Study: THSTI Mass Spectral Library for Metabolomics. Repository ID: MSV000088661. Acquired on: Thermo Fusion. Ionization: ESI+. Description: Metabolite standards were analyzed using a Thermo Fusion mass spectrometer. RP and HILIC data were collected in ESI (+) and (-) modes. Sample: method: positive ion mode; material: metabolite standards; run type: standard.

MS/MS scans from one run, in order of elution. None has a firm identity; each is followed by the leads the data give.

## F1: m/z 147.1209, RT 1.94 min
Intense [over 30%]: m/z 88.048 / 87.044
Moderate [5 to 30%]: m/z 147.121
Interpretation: Ion formula C7H16NO2+; adduct and structure open. The selected precursor is its M+1 isotope peak.

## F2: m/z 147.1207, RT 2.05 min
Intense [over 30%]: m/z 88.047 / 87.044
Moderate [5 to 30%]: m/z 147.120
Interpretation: Ion formula C7H16NO2+; adduct and structure open. The selected precursor is its M+1 isotope peak.

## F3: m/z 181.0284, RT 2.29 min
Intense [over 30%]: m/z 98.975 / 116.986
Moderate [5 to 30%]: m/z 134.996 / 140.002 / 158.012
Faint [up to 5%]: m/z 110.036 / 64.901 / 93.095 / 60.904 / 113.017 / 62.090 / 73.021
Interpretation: Reads as calcium adduct ion (CaC6H9N2O2+). (p = 0.89)

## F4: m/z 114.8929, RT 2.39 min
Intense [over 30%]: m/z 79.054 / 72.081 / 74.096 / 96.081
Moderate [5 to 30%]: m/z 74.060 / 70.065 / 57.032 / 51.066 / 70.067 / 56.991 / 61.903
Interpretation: No formula scored well. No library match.

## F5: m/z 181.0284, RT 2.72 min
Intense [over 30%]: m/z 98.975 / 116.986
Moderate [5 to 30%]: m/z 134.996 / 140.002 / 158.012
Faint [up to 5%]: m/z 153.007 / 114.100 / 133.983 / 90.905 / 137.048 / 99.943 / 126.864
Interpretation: Reads as calcium adduct ion (CaC6H9N2O2+). (p = 0.89)

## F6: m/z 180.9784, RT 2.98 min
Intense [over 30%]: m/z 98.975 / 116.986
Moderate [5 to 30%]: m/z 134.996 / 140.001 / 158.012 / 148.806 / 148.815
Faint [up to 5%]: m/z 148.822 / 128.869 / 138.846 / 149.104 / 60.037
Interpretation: Likely inorganic or metal-containing ion. (p = 0.80)

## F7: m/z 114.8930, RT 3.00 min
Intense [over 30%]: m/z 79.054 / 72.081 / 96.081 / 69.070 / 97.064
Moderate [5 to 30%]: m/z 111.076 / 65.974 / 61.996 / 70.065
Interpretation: No formula scored well. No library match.

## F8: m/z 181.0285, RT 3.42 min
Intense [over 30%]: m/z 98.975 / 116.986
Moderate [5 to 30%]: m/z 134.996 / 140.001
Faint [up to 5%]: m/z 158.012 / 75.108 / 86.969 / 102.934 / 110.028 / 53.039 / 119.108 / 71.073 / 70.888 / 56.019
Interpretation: Reads as calcium adduct ion (CaC6H9N2O2+). (p = 0.89)

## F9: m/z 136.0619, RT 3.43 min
Intense [over 30%]: m/z 136.062 [C5H6N5+ precursor]
Moderate [5 to 30%]: m/z 119.035 [C5H3N4+ (NH3 lost)]
Faint [up to 5%]: m/z 113.262 / 71.613 / 63.587
Interpretation: Ion formula C5H6N5+; adduct and structure open. A better scan would help confirm this. (p = 0.98)

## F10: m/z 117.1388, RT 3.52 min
Intense [over 30%]: m/z 72.081 [C4H10N+ (C2H7N lost)]
Moderate [5 to 30%]: m/z 72.044 / 70.065
Faint [up to 5%]: m/z 50.907
Interpretation: Likely Tetramethylethylenediamine, CN(C)CCN(C)C (C6H16N2, [M+H]+). Likely class: Organonitrogen compounds. (p = 0.79).
Possible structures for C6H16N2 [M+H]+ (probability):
- Tetramethylethylenediamine, CN(C)CCN(C)C: 0.79
- N,N'-Diethylethylenediamine, CCNCCNCC: 0.04
- none of these: 0.17

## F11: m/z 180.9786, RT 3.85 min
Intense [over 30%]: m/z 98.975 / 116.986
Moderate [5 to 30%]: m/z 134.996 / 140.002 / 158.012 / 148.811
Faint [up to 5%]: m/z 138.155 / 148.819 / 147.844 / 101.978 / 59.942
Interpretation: Likely inorganic or metal-containing ion. (p = 0.80)

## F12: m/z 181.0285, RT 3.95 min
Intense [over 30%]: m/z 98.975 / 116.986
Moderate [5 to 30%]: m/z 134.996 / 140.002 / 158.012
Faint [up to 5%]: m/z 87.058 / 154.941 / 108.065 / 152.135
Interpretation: Reads as calcium adduct ion (CaC6H9N2O2+). (p = 0.89)

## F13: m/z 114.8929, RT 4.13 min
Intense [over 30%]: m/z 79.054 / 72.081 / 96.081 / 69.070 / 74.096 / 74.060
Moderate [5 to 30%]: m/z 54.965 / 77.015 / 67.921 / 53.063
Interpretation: No formula scored well. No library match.

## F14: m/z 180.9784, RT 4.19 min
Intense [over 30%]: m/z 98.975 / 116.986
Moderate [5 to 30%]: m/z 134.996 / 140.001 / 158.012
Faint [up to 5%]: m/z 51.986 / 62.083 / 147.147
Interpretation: Likely inorganic or metal-containing ion. (p = 0.80)

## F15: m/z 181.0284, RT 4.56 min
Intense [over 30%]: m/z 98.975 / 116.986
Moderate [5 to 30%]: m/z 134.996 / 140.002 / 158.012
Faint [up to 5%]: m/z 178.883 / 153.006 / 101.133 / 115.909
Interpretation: Reads as calcium adduct ion (CaC6H9N2O2+). (p = 0.89)

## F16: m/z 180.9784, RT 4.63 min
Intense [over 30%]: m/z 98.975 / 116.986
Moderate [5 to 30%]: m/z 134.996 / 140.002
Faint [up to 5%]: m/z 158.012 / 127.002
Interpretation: Likely inorganic or metal-containing ion. (p = 0.80)

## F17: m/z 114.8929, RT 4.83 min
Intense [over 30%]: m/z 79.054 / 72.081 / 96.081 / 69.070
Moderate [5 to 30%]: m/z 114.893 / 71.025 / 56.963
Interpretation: No formula scored well. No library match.

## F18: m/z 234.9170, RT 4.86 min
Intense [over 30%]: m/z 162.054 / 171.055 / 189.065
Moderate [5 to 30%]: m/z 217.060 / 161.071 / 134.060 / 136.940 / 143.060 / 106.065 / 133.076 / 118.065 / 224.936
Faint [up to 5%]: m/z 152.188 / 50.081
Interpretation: Neutral losses: H3PO4 to 136.940. No formula scored well. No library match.

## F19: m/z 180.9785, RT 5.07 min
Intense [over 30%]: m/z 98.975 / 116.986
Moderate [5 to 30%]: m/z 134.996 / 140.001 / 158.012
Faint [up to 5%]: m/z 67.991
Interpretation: Likely inorganic or metal-containing ion. (p = 0.80)

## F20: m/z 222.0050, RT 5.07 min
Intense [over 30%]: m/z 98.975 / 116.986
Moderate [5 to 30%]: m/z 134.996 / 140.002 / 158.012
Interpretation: Reads as calcium adduct ion (CaC6H9NO4Na+). (p = 0.94)

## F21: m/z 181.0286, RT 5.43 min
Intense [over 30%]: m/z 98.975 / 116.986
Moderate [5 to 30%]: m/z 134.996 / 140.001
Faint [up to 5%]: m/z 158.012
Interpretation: Reads as calcium adduct ion (CaC6H9N2O2+). (p = 0.89)

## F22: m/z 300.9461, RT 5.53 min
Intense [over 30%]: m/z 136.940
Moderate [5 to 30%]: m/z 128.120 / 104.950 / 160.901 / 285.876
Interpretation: Likely inorganic or metal-containing ion. (p = 0.65)

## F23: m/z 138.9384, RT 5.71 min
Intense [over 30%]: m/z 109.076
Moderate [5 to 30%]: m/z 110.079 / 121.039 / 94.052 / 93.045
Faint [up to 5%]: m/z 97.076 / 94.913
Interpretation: No formula scored well. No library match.

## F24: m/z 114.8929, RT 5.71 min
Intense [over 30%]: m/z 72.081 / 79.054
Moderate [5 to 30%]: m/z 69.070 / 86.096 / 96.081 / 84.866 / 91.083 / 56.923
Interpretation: No formula scored well. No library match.

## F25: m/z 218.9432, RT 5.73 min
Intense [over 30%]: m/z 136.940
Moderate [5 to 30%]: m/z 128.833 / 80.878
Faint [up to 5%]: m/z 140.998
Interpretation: Likely inorganic or metal-containing ion. (p = 0.65)

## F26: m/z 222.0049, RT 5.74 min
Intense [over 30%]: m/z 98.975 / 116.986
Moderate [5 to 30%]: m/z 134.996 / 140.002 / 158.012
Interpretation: Reads as calcium adduct ion (CaC6H9NO4Na+). (p = 0.94)

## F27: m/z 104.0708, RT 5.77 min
Intense [over 30%]: m/z 87.044 [C4H7O2+ (NH3 lost)]
Moderate [5 to 30%]: m/z 86.060 [C4H8NO+ (H2O lost)] / 69.033 [C4H5O+ (H2O + NH3 lost)]
Faint [up to 5%]: m/z 104.071 [C4H10NO2+ precursor] / 92.004 / 91.888 / 79.991
Interpretation: Likely gamma-Aminobutyric acid, NCCCC(=O)O (C4H9NO2, [M+H]+). (p = 0.75).
Possible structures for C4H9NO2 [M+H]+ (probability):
- gamma-Aminobutyric acid, NCCCC(=O)O: 0.75
- none of these: 0.25

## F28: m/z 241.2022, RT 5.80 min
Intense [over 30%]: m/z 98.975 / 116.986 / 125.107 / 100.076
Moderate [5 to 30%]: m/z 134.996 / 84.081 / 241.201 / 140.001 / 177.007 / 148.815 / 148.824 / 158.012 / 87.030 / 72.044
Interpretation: Best ion formula, uncertain: C12H25N4O+. A better scan would help confirm this. Much of the strong signal is not assigned to this ion.

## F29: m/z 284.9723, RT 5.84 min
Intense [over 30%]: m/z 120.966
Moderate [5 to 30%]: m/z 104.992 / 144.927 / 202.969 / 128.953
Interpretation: Likely inorganic or metal-containing ion. (p = 0.80)
